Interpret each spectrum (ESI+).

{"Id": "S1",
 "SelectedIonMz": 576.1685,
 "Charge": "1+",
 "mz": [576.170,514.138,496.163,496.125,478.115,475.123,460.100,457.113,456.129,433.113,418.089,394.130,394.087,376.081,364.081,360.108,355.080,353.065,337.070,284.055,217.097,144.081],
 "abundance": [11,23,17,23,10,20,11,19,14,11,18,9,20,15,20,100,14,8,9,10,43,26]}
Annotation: Best ion formula, uncertain: C27H30NO13+. This scan alone may not settle the call. RT = 3.9 min.
Peak formulas, by exact mass: 144.081 = C10H10N+; 284.055 = C15H10NO5+; 337.070 = C19H13O6+; 360.108 = C18H18NO7+; 364.081 = C20H14NO6+; 418.089 = C20H18O10+•; 433.113 = C21H21O10+; 456.129 = C23H22NO9+; 457.113 = C23H21O10+; 460.100 = C22H20O11+•; 475.123 = C23H23O11+; 478.115 = C25H20NO9+ loss of C2H10O4; 496.125 = C25H22NO10+ loss of C2H8O3; 576.170 = C27H30NO13+ precursor

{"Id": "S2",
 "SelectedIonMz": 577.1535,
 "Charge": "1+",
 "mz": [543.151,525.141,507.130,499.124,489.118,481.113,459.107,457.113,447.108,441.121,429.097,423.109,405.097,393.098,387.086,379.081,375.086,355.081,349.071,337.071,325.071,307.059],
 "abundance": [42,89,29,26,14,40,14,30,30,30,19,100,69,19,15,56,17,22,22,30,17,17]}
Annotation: Ion C27H29O14+, likely [M+H]+ of C27H28O14; structure open. RT = 4.0 min.
Peak formulas, by exact mass: 325.071 = C18H13O6+; 337.071 = C19H13O6+; 349.071 = C20H13O6+; 355.081 = C19H15O7+; 379.081 = C21H15O7+; 393.098 = C22H17O7+; 423.109 = C23H19O8+; 429.097 = C25H17O7+; 447.108 = C25H19O8+; 457.113 = C23H21O10+; 459.107 = C26H19O8+; 481.113 = C25H21O10+ loss of C2H8O4; 499.124 = C25H23O11+ loss of C2H6O3

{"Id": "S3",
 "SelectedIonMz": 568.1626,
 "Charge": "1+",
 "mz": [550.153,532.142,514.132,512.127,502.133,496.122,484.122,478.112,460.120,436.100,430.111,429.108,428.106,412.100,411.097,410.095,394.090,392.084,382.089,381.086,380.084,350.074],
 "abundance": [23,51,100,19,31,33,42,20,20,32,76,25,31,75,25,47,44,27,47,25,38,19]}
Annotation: Mass differences fit H2O to 550.153, 2 H2O to 532.142, 3 H2O to 514.132. RT = 4.0 min

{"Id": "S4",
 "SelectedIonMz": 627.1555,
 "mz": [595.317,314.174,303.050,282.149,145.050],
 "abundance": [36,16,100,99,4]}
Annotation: Ion C27H31O17+, likely [M+H]+ of C27H30O17; structure open. RT = 4.1 min

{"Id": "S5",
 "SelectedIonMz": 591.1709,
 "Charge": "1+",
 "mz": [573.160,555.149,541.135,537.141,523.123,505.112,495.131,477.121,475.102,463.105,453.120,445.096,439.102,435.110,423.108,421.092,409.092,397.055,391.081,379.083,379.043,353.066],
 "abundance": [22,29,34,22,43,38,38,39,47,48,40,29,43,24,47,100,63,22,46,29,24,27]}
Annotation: Ion C28H31O14+, likely [M+H]+ of C28H30O14; structure open. RT = 4.4 min.
Peak formulas, by exact mass: 353.066 = C19H13O7+; 379.083 = C21H15O7+; 397.055 = C20H13O9+; 409.092 = C22H17O8+; 423.108 = C23H19O8+; 439.102 = C23H19O9+; 453.120 = C24H21O9+; 475.102 = C26H19O9+; 523.123 = C27H23O11+ loss of CH8O3; 537.141 = C28H25O11+ loss of 3 H2O; 541.135 = C27H25O12+ loss of CH6O2; 555.149 = C28H27O12+ loss of 2 H2O; 573.160 = C28H29O13+ loss of H2O

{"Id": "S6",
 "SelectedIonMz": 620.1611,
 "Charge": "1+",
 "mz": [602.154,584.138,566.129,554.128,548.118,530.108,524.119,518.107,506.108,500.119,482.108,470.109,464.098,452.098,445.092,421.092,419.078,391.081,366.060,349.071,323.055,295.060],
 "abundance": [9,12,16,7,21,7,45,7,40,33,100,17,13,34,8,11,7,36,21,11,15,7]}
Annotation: Not annotated. RT = 4.4 min

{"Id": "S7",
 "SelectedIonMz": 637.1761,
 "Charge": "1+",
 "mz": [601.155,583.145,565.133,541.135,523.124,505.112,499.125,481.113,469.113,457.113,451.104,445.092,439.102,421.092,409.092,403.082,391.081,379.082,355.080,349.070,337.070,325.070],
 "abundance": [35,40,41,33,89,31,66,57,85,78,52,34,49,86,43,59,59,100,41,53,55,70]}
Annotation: [M+H]+ of C29H32O16; a weak lead is CC(=O)OCC1OC(c2c(O)c(C3OC(CO)C(O)C(O)C3O)c3oc(-c4ccc(O)cc4)cc(=O)c3c2O)C(O)C(O)C1O or something close to it. RT = 4.5 min.
Peak formulas, by exact mass: 325.070 = C18H13O6+; 337.070 = C19H13O6+; 379.082 = C21H15O7+; 409.092 = C22H17O8+; 439.102 = C23H19O9+; 457.113 = C23H21O10+; 469.113 = C24H21O10+; 499.125 = C25H23O11+; 505.112 = C27H21O10+; 523.124 = C27H23O11+; 541.135 = C27H25O12+ loss of C2H8O4; 583.145 = C29H27O13+ loss of 3 H2O; 601.155 = C29H29O14+ loss of 2 H2O

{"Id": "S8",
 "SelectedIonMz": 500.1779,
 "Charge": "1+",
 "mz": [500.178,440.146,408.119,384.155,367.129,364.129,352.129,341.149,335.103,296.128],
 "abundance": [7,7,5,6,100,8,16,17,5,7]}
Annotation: Probably not a sample metabolite as such: iron adduct ion, FeC18H38NO11+. RT = 4.5 min

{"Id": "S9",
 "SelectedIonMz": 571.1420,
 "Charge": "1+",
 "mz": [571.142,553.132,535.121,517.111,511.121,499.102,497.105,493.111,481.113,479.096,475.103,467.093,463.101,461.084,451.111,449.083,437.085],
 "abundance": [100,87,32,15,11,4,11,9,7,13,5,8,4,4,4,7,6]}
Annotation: [M+Na]+ of C26H28O13; a weak lead is Chrysin 6-C-glucoside 8-C-arabinoside, O=c1cc(-c2ccccc2)oc2c(C3OCC(O)C(O)C3O)c(O)c(C3OC(CO)C(O)C(O)C3O)c(O)c12 or something close to it. Class: Flavonoids. RT = 4.6 min.
Peak formulas, by exact mass: 437.085 = C21H18NaO9+; 475.103 = C26H19O9+ loss of H9NaO4; 479.096 = C23H20NaO10+ loss of C3H8O3; 481.113 = C25H21O10+ loss of CH7NaO3; 493.111 = C24H22NaO10+ loss of C2H6O3; 497.105 = C23H22NaO11+ loss of C3H6O2; 511.121 = C24H24NaO11+ loss of C2H4O2; 553.132 = C26H26NaO12+ loss of H2O; 571.142 = C26H28NaO13+ precursor

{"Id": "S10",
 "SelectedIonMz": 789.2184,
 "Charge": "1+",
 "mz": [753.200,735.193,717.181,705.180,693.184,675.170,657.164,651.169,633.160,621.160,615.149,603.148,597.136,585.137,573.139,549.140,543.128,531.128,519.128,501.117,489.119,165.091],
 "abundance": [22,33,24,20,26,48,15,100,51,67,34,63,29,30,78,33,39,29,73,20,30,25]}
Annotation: Mass differences fit 2 H2O to 753.200. By mass alone: 165.091 C10H13O2+. RT = 4.6 min

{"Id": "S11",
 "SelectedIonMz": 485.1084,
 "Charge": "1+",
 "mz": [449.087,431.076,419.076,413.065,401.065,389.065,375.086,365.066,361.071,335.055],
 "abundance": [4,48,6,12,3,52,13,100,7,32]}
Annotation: Ion C24H21O11+, likely [M+H]+ of C24H20O11; structure open. RT = 4.7 min.
Peak formulas, by exact mass: 335.055 = C19H11O6+; 361.071 = C21H13O6+; 365.066 = C20H13O7+; 375.086 = C22H15O6+; 389.065 = C22H13O7+ loss of C2H8O4; 413.065 = C24H13O7+ loss of H8O4; 419.076 = C23H15O8+ loss of CH6O3; 431.076 = C24H15O8+ loss of 3 H2O

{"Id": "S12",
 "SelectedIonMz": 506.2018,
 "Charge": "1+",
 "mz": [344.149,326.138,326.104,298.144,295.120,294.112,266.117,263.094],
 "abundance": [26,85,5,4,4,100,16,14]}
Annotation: Best ion formula, uncertain: C25H32NO10+. This scan alone may not settle the call. RT = 4.7 min.
Peak formulas, by exact mass: 263.094 = C17H13NO2+•; 266.117 = C17H16NO2+; 294.112 = C18H16NO3+; 326.138 = C19H20NO4+; 344.149 = C19H22NO5+

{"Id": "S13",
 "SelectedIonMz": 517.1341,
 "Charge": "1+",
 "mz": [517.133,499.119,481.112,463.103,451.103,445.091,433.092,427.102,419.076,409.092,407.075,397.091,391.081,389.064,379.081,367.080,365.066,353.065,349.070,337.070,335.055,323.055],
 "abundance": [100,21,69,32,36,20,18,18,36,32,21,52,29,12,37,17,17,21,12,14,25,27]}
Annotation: Ion C25H25O12+, likely [M+H]+ of C25H24O12; structure open. RT = 4.7 min.
Peak formulas, by exact mass: 323.055 = C18H11O6+; 335.055 = C19H11O6+; 353.065 = C19H13O7+; 365.066 = C20H13O7+; 379.081 = C21H15O7+; 391.081 = C22H15O7+; 397.091 = C21H17O8+; 409.092 = C22H17O8+; 419.076 = C23H15O8+ loss of C2H10O4; 427.102 = C22H19O9+ loss of C3H6O3; 433.092 = C24H17O8+ loss of CH8O4; 445.091 = C25H17O8+ loss of H8O4; 451.103 = C24H19O9+ loss of CH6O3; 463.103 = C25H19O9+ loss of 3 H2O; 481.112 = C25H21O10+ loss of 2 H2O; 517.133 = C25H25O12+ precursor

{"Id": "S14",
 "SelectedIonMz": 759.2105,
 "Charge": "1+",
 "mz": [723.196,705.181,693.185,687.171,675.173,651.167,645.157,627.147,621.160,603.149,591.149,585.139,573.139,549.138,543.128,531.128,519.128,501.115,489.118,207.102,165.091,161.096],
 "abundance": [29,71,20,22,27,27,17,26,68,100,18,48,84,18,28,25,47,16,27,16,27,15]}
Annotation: Best ion formula, uncertain: C36H39O18+. RT = 4.8 min

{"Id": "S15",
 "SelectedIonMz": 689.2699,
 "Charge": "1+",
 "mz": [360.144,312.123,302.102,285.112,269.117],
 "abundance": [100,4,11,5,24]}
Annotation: Best ion formula, uncertain: C35H42N2NaO11+. Another ion of the same compound would help confirm this. RT = 4.8 min.
Peak formulas, by exact mass: 269.117 = C17H17O3+; 285.112 = C17H17O4+; 302.102 = C16H16NO5+; 312.123 = C18H18NO4+; 360.144 = C19H22NO6+

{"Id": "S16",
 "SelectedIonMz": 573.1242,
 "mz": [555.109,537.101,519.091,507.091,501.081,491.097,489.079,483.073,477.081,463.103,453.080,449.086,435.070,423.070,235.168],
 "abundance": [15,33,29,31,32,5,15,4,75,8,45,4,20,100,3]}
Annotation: Ion C27H25O14+, likely [M+H]+ of C27H24O14; structure open. RT = 4.8 min.
Peak formulas, by exact mass: 423.070 = C22H15O9+; 435.070 = C23H15O9+; 463.103 = C25H19O9+; 477.081 = C25H17O10+ loss of C2H8O4; 491.097 = C26H19O10+ loss of CH6O4; 501.081 = C27H17O10+ loss of H8O4; 519.091 = C27H19O11+ loss of 3 H2O

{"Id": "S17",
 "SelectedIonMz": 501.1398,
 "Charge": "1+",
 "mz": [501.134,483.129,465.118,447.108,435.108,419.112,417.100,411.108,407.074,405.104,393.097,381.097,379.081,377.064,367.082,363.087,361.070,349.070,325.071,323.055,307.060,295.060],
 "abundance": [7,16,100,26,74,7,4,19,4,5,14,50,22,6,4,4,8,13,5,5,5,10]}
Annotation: Best ion formula, uncertain: C25H25O11+. RT = 4.9 min.
Peak formulas, by exact mass: 295.060 = C17H11O5+; 307.060 = C18H11O5+; 323.055 = C18H11O6+; 325.071 = C18H13O6+; 349.070 = C20H13O6+; 367.082 = C20H15O7+; 379.081 = C21H15O7+; 381.097 = C21H17O7+; 393.097 = C22H17O7+; 411.108 = C22H19O8+ loss of C3H6O3; 419.112 = C24H19O7+ loss of CH6O4; 435.108 = C24H19O8+ loss of CH6O3; 447.108 = C25H19O8+ loss of 3 H2O; 465.118 = C25H21O9+ loss of 2 H2O; 483.129 = C25H23O10+ loss of H2O; 501.134 = C25H25O11+ precursor

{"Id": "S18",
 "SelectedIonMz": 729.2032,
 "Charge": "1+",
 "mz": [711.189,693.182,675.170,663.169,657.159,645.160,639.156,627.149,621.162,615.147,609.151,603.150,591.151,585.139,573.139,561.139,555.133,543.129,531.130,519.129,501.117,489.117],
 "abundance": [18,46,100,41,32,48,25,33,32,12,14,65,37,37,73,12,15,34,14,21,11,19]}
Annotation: Ranked ion formulas (unconfirmed): C36H33N4O13+ 0.19. Mass differences fit 2 H2O to 693.182. RT = 5.0 min

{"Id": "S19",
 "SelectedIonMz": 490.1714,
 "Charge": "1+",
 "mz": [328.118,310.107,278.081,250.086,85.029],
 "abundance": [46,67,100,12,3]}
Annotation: Ion C24H28NO10+, likely [M+H]+ of C24H27NO10; structure open. RT = 5.0 min.
Peak formulas, by exact mass: 250.086 = C16H12NO2+; 278.081 = C17H12NO3+; 310.107 = C18H16NO4+; 328.118 = C18H18NO5+

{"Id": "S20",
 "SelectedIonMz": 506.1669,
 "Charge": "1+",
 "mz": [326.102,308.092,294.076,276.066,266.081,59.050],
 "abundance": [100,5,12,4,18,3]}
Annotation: Ion C24H28NO11+, likely [M+H]+ of C24H27NO11; structure open. RT = 5.0 min.
Peak formulas, by exact mass: 266.081 = C16H12NO3+; 294.076 = C17H12NO4+; 308.092 = C18H14NO4+; 326.102 = C18H16NO5+

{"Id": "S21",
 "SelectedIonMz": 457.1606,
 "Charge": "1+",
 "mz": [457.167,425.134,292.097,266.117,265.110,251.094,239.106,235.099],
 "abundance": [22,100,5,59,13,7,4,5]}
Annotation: Probably not a sample metabolite as such: iron adduct ion, FeC16H35NO10+. RT = 5.0 min

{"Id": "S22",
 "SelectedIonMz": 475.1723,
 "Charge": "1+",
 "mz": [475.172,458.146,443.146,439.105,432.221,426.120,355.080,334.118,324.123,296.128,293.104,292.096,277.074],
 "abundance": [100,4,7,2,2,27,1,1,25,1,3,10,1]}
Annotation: Mass differences fit NH3 to 458.146, CH4O to 443.146. RT = 5.1 min

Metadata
Organism or sample type: Erythrina herbacea
MS platform: Orbitrap Fusion
Sample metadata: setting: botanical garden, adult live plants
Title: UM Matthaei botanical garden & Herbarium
